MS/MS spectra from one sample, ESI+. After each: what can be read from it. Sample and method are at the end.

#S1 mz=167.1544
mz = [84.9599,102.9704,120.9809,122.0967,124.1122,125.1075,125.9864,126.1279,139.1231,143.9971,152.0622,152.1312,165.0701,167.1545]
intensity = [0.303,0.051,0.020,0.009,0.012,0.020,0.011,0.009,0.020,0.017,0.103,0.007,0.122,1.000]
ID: Ion formula probably C10H19N2+. The call may need more than this one scan. Elutes at 8.8 min.

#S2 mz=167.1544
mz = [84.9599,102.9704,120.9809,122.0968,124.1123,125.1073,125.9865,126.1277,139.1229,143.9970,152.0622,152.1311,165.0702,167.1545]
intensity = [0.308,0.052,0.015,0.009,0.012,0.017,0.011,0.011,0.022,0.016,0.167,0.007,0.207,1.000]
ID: Ion formula probably C10H19N2+. The call may need more than this one scan. Elutes at 8.9 min.

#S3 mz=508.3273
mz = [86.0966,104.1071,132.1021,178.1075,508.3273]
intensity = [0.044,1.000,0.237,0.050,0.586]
ion = ["C5H12N+","C5H14NO+","C6H14NO2+","C7H16NO4+","precursor"]
ID: [M+H]+ of C28H45NO7; probably CCC=CCC=CCC=CCC=CCC=CCC(=O)OCC(O)COC(OCC[N+](C)(C)C)C(=O)[O-] or a near isomer. Elutes at 9.1 min.
Structure candidates for C28H45NO7 [M+H]+, most likely first: CCC=CCC=CCC=CCC=CCC=CCC(=O)OCC(O)COC(OCC[N+](C)(C)C)C(=O)[O-], p=0.71; something else, p=0.29

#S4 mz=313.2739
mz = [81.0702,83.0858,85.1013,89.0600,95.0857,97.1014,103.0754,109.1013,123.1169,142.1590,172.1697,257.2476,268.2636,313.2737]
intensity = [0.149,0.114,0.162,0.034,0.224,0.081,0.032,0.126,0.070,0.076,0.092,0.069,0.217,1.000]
ion = ["C6H9+","C6H11+","C6H13+","","C7H11+","C7H13+","C5H11O2+","C8H13+","C9H15+","","","C16H33O2+","","precursor"]
ID: Ion formula probably C19H37O3+. Elutes at 9.2 min.

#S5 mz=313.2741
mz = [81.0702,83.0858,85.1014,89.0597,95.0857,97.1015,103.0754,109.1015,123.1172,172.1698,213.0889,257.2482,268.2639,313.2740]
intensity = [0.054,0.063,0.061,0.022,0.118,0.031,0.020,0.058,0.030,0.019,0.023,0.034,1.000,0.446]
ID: Ion formula C19H37O3+; adduct and structure open. Elutes at 9.3 min.

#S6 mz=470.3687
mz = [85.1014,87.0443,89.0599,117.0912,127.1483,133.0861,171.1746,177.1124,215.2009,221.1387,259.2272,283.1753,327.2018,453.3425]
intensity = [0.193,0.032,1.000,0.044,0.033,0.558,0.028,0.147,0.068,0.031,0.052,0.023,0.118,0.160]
ion = ["C6H13+","","C4H9O2+","C6H13O2+","","C6H13O3+","","C8H17O4+","C13H27O2+","","","","C14H31O8+","C23H49O8+"]
ID: [M+NH4]+ of C23H48O8; best candidate, uncertain: CCCCCCCCCOCCOCCOCCOCCOCCOCCOCCO. Class: Organooxygen compounds. Elutes at 9.9 min.
Structure candidates for C23H48O8 [M+NH4]+, most likely first: CCCCCCCCCOCCOCCOCCOCCOCCOCCOCCO, p=0.62; something else, p=0.38

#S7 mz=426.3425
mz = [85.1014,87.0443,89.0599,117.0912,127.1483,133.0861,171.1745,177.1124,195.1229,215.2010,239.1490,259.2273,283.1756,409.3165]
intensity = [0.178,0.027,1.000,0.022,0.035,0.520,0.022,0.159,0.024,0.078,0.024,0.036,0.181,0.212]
ion = ["C6H13+","","C4H9O2+","","","C6H13O3+","","C8H17O4+","","C13H27O2+","","","C12H27O7+","C21H45O7+"]
ID: [M+NH4]+ of C21H44O7; best candidate, uncertain: CCCCCCCCCOCCOCCOCCOCCOCCOCCO. Elutes at 9.9 min.
Structure candidates for C21H44O7 [M+NH4]+, most likely first: CCCCCCCCCOCCOCCOCCOCCOCCOCCO, p=0.66; something else, p=0.34

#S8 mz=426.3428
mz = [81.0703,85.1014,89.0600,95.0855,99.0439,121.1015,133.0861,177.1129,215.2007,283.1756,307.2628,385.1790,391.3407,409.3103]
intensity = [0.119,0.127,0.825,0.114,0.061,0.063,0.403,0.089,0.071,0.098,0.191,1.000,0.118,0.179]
ion = ["C6H9+","C6H13+","C4H9O2+","C7H11+","C5H7O2+","C9H13+","C6H13O3+","C8H17O4+","C13H27O2+","C12H27O7+","C20H35O2+","","",""]
ID: Ion formula C21H48NO7+; adduct and structure open. A better scan would help confirm this. Elutes at 10.0 min.

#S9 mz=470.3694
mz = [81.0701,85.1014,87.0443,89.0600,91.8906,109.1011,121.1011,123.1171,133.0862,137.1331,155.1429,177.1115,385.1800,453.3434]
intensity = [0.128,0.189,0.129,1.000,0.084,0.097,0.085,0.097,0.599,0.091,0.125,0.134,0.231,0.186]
ion = ["C6H9+","C6H13+","C4H7O2+","C4H9O2+","","C8H13+","C9H13+","C9H15+","C6H13O3+","C10H17+","C10H19O+","C8H17O4+","","C23H49O8+"]
ID: Ion formula probably C23H52NO8+. Elutes at 10.0 min.

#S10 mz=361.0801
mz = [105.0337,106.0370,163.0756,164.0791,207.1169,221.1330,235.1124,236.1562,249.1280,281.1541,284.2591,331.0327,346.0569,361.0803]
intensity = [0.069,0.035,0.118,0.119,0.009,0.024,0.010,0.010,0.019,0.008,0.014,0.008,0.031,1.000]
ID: Candidate ion formulas, none certain: C13H18N2O8P+, score 0.30. Elutes at 10.3 min.

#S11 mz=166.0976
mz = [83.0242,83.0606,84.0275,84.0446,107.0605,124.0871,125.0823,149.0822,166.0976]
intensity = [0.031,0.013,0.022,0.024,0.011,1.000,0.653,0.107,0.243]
ion = ["","","","","","C6H10N3+","","","precursor"]
ID: C8H12N3O+; most likely C8H11N3O as [M+H]+. No structure assigned. Elutes at 12.1 min.
Structure candidates for C8H11N3O [M+H]+, most likely first: N-(2,5-dimethylpyrimidin-4-yl)acetamide, CC(=O)Nc1nc(C)ncc1C (in silico), p=0.09; CC(=O)Nc1cnc(C)nc1C (in silico), p=0.04; CC(=O)Nc1nc(C)cnc1C (in silico), p=0.04; something else, p=0.83

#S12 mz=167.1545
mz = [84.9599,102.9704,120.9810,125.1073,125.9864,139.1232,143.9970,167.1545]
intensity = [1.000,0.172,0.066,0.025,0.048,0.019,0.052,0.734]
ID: Ion formula probably C10H19N2+. The call may need more than this one scan. Much of the strong signal is not assigned to this ion. Elutes at 13.1 min.

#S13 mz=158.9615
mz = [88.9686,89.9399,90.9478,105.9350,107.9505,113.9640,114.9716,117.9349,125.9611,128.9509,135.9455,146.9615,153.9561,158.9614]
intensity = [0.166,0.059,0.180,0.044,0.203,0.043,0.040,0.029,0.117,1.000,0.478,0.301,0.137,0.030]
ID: Likely inorganic or metal-containing ion. Elutes at 13.3 min.

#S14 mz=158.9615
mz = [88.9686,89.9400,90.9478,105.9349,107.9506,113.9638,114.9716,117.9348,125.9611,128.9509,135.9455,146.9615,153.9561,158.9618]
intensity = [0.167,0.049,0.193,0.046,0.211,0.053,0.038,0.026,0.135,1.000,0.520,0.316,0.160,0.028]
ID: Likely inorganic or metal-containing ion. Elutes at 13.4 min.

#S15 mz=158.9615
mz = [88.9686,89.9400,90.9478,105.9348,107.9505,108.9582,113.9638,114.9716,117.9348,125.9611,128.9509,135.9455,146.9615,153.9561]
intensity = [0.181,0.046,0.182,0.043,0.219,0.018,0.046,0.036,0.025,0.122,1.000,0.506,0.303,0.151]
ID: Likely inorganic or metal-containing ion. Elutes at 13.5 min.

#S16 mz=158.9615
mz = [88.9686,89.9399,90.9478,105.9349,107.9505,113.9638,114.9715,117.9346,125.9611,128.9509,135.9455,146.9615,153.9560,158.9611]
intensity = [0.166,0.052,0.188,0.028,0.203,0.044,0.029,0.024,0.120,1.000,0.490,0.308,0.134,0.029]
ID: Likely inorganic or metal-containing ion. Elutes at 13.5 min.

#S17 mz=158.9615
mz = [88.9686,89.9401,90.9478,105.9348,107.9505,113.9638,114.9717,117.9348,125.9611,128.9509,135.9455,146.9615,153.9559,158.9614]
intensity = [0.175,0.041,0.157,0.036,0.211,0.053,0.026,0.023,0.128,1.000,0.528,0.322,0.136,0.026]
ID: Likely inorganic or metal-containing ion. Elutes at 13.7 min.

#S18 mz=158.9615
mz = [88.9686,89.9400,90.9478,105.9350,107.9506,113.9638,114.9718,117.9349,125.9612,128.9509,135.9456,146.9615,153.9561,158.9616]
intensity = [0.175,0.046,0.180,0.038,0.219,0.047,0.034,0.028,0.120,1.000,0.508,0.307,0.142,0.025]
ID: Likely inorganic or metal-containing ion. Elutes at 13.8 min.

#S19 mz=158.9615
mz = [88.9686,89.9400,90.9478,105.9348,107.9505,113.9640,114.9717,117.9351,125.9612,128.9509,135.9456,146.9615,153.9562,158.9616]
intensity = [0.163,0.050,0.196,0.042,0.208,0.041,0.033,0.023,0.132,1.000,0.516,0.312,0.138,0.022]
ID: Likely inorganic or metal-containing ion. Elutes at 13.9 min.

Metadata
Source given for the study: Ocean Environmental Samples
Mass spectrometer: Q Exactive
Study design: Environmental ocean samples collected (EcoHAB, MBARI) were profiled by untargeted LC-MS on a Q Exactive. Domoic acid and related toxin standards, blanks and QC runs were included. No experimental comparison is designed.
Run details: method: Q Exactive
Dataset: 220420 EcoHABMBARI0421 EnvMetabOrbi
MassIVE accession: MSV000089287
